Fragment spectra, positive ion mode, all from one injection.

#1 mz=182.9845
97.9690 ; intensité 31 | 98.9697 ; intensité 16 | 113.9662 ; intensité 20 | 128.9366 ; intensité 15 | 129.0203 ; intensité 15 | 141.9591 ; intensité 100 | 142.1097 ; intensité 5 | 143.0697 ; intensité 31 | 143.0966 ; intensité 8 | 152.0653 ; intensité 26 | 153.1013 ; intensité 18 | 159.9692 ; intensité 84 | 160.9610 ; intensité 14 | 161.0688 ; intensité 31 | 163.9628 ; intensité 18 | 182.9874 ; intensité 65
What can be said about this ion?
Reads as inorganic or metal-containing ion. A better scan would help confirm this. (p = 0.78). RT = 1.1 min

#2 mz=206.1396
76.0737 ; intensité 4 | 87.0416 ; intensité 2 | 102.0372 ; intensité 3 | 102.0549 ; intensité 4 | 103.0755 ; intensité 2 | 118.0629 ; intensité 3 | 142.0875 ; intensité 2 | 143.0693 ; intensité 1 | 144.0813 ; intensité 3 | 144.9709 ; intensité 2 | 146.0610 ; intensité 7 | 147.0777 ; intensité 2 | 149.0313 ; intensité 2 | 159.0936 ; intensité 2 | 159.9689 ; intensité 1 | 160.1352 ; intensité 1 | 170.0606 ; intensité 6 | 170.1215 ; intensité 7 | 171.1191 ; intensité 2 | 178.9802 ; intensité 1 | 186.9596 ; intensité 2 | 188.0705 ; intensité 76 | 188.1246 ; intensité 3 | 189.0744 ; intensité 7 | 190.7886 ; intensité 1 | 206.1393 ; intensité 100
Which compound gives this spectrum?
Composition C9H20NO4+; not identified further. RT = 1.2 min

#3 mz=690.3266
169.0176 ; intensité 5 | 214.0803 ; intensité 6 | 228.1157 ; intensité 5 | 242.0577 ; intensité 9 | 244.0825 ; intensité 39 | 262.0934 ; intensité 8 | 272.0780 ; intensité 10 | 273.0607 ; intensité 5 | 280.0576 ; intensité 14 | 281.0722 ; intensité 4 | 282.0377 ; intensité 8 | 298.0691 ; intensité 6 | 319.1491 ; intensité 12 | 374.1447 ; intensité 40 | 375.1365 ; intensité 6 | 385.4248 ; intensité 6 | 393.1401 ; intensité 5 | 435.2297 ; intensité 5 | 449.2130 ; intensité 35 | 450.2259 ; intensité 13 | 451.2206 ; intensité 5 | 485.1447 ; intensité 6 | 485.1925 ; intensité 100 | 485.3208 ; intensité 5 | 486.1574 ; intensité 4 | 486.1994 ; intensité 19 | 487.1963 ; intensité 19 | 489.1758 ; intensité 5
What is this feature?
Ranked ion formulas (unconfirmed): C39H48NO10+ 0.13. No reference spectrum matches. RT = 0.9 min

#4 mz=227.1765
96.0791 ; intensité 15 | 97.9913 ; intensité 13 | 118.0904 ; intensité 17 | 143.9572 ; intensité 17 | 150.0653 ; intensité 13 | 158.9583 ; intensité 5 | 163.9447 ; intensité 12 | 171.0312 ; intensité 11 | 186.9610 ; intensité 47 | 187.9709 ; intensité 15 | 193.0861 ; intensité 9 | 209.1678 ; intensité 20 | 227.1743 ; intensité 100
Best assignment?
Ion formula probably C12H23N2O2+. A better scan would help confirm this. RT = 1.4 min

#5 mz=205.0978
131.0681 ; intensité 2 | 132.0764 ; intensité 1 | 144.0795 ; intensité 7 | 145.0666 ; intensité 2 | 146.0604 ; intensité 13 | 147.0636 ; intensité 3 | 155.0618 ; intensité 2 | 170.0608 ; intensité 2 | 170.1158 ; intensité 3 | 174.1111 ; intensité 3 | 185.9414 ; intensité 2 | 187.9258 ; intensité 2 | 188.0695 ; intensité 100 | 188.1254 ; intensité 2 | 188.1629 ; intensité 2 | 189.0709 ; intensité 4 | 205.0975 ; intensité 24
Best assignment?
[M+H]+ of C11H12N2O2, probably Tryptophan, NC(Cc1c[nH]c2ccccc12)C(=O)O. Class: Indoles and derivatives. (p = 0.82). RT = 1.4 min.
Peak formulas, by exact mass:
144.0795 C10H10N+
146.0604 C9H8NO+
188.0695 C11H10NO2+
205.0975 precursor
Possible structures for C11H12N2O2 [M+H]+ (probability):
Tryptophan, NC(Cc1c[nH]c2ccccc12)C(=O)O (82%)
none of these (18%)

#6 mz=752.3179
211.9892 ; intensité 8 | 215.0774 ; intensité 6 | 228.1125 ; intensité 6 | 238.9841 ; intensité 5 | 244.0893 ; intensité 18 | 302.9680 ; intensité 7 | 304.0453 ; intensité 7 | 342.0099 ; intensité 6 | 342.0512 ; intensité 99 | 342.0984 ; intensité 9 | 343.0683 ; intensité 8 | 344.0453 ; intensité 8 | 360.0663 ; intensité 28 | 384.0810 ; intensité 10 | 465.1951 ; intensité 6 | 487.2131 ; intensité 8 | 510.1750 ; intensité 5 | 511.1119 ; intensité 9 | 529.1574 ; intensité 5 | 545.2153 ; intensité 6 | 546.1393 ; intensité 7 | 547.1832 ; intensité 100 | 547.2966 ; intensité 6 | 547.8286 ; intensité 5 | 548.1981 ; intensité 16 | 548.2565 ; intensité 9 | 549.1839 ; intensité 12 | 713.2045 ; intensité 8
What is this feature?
Formula: undetermined. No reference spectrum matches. RT = 1.0 min

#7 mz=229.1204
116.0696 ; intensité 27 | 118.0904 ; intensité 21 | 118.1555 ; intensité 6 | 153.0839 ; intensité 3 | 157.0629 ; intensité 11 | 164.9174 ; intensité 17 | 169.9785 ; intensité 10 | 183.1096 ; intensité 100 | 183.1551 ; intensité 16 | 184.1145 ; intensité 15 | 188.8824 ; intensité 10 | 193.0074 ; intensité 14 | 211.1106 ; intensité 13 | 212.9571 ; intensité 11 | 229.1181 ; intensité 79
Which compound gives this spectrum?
Ion formula probably C10H17N2O4+. A better scan would help confirm this. Much of the strong signal is not assigned to this ion. RT = 1.6 min

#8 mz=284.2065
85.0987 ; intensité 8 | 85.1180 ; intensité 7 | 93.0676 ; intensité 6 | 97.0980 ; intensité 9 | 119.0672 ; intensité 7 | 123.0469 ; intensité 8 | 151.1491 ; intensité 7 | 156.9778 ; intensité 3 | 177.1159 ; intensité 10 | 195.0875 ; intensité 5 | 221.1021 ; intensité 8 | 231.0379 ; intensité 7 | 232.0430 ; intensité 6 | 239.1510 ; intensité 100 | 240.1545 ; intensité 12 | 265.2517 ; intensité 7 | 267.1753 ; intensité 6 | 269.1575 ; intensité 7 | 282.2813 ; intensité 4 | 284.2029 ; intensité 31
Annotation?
C12H30NO6+; most likely C12H26O6 as [M+NH4]+. No structure assigned. Class: Organooxygen compounds. A better scan would help confirm this. (p = 0.85). RT = 1.7 min.
Peak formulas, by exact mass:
151.1491 C11H19+
239.1510 C10H23O6+
Possible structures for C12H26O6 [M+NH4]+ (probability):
3,6,9,12,15-Pentaoxaheptadecan-1-ol, CCOCCOCCOCCOCCOCCO (44%)
none of these (56%)

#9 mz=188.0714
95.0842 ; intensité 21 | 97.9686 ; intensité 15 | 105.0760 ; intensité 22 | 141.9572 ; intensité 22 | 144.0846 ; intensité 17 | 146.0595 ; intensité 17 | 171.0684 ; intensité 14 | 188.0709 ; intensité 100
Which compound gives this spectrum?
Composition C11H10NO2+; not identified further. A better scan would help confirm this. RT = 1.3 min

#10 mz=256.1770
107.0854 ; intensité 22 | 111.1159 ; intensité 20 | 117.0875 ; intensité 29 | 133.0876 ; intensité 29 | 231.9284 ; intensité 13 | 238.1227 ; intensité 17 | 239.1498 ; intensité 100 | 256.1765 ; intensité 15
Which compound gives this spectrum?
Ion formula probably C10H26NO6+. A better scan would help confirm this. (p = 0.81). RT = 1.7 min.
Peak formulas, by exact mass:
107.0854 C8H11+
111.1159 C8H15+
239.1498 C10H23O6+
256.1765 precursor

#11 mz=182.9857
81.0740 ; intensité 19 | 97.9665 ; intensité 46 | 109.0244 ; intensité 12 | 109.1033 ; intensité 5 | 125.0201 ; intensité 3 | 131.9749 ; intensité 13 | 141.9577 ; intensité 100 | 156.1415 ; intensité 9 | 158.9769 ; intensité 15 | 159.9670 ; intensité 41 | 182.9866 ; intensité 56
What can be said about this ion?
Reads as iron adduct ion (FeC5H7N2O2+). (p = 0.70). RT = 1.6 min

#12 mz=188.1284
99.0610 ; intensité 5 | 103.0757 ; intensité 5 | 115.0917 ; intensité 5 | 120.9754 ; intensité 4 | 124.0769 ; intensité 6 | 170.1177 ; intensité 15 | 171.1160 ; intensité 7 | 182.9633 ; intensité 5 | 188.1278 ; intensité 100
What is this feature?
C9H18NO3+; most likely C9H17NO3 as [M+H]+. No structure assigned. (p = 0.85). RT = 0.9 min.
Peak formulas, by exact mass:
103.0757 C5H11O2+
124.0769 C7H10NO+
170.1177 C9H16NO2+
188.1278 precursor
Possible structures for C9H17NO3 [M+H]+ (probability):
Hyacinthacine A4, CC1CCC2C(O)C(O)C(CO)N12 (14%)
5-methyl-1,2,3,5,6,7,8,8a-octahydroindolizine-1,2,8-triol, CC1CCC(O)C2C(O)C(O)CN12 (3%)
none of these (83%)

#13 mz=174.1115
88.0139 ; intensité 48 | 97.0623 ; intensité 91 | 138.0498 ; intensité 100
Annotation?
Ion formula probably C8H16NO3+. RT = 1.5 min

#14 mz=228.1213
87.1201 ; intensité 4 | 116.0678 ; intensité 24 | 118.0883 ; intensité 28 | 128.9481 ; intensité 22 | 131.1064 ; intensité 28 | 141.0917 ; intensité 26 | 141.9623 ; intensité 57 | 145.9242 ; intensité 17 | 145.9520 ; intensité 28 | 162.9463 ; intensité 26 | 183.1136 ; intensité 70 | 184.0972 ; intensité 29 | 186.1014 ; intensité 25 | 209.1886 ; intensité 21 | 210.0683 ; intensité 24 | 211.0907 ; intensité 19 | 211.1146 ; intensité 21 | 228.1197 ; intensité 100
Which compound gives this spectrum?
Composition C9H19NNaO4+; not identified further. This ion alone may not settle the call. Much of the strong signal is not assigned to this ion. RT = 1.5 min

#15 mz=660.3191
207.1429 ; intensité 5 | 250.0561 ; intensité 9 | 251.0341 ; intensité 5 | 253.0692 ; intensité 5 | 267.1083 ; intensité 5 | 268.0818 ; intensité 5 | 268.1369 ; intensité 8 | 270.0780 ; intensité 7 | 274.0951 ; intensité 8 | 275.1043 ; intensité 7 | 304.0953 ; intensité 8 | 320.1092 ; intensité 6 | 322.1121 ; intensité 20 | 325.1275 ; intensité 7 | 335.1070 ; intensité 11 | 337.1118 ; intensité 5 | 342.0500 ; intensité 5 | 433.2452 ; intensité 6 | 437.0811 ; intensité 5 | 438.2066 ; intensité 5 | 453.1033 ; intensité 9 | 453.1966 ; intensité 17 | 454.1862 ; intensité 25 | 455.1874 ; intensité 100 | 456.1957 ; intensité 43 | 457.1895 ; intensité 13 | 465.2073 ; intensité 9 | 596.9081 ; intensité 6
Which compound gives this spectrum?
Ranked ion formulas (unconfirmed): C38H46NO9+ 0.11. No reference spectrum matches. RT = 1.0 min

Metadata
Source: Homo sapiens
Acquired on: maXis
Study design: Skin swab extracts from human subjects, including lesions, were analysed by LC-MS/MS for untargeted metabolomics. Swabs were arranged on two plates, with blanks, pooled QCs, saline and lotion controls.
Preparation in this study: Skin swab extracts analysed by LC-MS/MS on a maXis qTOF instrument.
Sample: material: skin swab extract
Study: skin swabs
Repository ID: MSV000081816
